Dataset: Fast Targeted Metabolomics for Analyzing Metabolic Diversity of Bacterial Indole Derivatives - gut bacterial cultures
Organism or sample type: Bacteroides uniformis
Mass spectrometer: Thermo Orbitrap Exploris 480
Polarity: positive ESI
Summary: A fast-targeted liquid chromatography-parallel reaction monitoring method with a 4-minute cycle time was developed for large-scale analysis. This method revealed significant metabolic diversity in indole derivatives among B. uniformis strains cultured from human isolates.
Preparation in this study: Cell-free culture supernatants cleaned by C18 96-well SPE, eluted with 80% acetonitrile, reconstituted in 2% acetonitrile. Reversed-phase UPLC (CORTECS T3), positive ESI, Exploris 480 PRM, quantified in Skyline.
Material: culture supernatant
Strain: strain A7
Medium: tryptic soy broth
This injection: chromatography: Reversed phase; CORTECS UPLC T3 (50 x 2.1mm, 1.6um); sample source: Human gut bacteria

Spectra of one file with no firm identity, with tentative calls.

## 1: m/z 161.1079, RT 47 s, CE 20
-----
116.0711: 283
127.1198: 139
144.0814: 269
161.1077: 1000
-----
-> Ion formula probably C10H13N2+. This scan alone may not settle the call.

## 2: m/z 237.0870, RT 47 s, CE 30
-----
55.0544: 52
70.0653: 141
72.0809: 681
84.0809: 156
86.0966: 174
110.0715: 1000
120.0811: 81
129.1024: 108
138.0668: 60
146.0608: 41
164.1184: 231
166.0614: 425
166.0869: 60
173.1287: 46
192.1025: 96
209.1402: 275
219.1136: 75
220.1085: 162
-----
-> Composition C11H13N2O4+; not identified further. This scan alone may not settle the call.

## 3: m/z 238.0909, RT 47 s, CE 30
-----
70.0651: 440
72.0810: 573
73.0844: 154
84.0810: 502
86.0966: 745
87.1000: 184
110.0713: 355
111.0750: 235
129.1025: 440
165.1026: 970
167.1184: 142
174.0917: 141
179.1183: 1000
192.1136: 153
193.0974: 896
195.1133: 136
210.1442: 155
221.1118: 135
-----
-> Ion formula probably C11H13N2O4+. What was isolated is the M+1 isotope of that ion.

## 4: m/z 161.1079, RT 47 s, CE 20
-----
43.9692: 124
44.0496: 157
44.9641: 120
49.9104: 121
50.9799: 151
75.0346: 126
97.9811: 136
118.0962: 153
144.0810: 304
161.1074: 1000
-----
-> Ion formula probably C10H13N2+. This scan alone may not settle the call.

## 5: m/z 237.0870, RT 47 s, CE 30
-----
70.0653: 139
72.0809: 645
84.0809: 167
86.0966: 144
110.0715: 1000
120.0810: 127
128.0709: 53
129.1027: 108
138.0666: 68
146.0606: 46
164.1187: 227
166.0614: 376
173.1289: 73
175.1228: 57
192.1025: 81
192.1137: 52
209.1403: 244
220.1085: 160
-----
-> Composition C11H13N2O4+; not identified further. This scan alone may not settle the call.

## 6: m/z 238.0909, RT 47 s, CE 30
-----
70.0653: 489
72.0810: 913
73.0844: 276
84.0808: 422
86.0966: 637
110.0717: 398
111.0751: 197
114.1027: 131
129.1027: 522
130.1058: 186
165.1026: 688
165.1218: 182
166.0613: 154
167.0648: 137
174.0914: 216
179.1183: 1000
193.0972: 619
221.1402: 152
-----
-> Ion formula probably C11H13N2O4+. What was isolated is the M+1 isotope of that ion.

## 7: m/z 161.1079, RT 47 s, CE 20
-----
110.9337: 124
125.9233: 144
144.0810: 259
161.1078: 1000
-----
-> Composition C10H13N2+; not identified further. This scan alone may not settle the call.

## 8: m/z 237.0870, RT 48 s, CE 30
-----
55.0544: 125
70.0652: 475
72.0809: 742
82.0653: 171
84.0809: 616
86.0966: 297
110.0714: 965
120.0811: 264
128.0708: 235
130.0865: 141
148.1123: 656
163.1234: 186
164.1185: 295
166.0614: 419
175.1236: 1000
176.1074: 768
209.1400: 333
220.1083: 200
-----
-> Composition C11H13N2O4+; not identified further. This scan alone may not settle the call.

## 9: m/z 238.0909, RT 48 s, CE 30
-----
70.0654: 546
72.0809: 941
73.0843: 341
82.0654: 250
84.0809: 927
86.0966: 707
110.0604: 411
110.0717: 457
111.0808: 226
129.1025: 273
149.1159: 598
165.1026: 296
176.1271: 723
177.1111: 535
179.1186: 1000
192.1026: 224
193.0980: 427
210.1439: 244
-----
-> Ion formula probably C11H13N2O4+. What was isolated is the M+1 isotope of that ion.

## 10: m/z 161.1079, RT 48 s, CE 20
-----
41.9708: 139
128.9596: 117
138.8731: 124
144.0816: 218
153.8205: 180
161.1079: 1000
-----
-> Composition C10H13N2+; not identified further. This scan alone may not settle the call.

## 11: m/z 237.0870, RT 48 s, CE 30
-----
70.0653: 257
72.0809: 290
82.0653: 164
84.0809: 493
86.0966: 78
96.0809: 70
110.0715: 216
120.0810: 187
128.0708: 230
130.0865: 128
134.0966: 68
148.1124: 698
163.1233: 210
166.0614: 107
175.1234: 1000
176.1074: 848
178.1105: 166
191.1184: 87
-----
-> Composition C11H13N2O4+; not identified further. This scan alone may not settle the call. Some main peaks are unassigned, so the spectrum may be mixed.

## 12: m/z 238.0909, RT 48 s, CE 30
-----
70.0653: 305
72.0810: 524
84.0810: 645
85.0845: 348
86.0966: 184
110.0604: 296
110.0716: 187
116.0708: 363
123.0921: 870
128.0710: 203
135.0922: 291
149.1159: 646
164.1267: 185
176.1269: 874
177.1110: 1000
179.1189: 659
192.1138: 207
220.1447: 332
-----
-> Low-mass fragments fit 128.0710 C6H10NO2+, 116.0708 C5H10NO2+, 110.0716 C5H8N3+, 110.0604 C6H8NO+, 86.0966 C5H12N+, 84.0810 C5H10N+, 72.0810 C4H10N+, 70.0653 C4H8N+. Possible markers: 110.0716 (histidine immonium), 86.0966 (leucine or isoleucine immonium), 84.0810 (lysine or pipecolate immonium).

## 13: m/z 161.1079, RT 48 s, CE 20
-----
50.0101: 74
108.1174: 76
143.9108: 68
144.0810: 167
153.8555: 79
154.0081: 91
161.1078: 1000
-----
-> Composition C10H13N2+; not identified further. This scan alone may not settle the call.

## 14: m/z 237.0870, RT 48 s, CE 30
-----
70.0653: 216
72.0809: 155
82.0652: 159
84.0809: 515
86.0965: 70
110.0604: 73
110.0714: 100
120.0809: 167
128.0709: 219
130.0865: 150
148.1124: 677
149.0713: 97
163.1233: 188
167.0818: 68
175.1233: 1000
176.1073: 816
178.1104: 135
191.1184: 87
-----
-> Composition C11H13N2O4+; not identified further. This scan alone may not settle the call. Some main peaks are unassigned, so the spectrum may be mixed.

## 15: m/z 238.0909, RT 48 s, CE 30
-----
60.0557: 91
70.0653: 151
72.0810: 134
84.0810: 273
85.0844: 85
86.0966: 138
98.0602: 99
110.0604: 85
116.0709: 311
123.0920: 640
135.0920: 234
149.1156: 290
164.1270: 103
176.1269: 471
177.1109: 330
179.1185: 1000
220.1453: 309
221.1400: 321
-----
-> Low-mass fragments fit 116.0709 C5H10NO2+, 110.0604 C6H8NO+, 98.0602 C5H8NO+, 86.0966 C5H12N+, 84.0810 C5H10N+, 72.0810 C4H10N+, 70.0653 C4H8N+. Possible markers: 84.0810 (lysine or pipecolate immonium), 70.0653 (proline immonium).

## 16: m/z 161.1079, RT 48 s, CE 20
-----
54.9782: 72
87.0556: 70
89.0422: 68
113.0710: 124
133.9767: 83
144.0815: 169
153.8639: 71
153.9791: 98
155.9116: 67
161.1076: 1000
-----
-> Ion formula probably C10H13N2+. This scan alone may not settle the call.

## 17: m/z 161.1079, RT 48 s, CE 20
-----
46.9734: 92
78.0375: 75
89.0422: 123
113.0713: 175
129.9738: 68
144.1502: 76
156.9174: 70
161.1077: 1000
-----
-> Ion formula probably C10H13N2+. This scan alone may not settle the call.

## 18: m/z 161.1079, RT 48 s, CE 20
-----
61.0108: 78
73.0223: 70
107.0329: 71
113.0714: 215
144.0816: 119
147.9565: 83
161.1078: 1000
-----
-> Ion formula probably C10H13N2+. This scan alone may not settle the call.

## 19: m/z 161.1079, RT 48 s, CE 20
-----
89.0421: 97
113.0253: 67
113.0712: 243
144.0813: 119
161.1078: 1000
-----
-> C10H13N2+; most likely C10H12N2 as [M+H]+. No structure assigned.

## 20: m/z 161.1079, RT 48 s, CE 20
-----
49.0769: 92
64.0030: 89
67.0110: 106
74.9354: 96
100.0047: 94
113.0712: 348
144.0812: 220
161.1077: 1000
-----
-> Ion formula probably C10H13N2+. This scan alone may not settle the call.

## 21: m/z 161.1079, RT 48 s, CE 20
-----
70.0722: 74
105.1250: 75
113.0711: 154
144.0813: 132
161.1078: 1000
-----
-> Ion formula probably C10H13N2+. This scan alone may not settle the call.

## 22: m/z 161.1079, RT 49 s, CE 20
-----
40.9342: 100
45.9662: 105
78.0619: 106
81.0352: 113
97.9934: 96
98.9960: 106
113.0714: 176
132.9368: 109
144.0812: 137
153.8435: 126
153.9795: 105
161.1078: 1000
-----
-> Ion formula probably C10H13N2+. This scan alone may not settle the call.

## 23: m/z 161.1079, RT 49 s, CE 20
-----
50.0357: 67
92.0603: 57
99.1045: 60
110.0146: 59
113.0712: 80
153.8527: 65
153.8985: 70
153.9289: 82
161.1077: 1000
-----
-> Ion formula probably C10H13N2+. This scan alone may not settle the call.

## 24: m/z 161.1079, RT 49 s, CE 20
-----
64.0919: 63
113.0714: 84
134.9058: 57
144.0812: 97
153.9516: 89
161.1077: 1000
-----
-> Ion formula probably C10H13N2+. This scan alone may not settle the call.

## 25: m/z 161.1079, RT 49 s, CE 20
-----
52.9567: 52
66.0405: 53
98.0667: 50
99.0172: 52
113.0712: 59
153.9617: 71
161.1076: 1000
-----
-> Ion formula probably C10H13N2+. This scan alone may not settle the call.
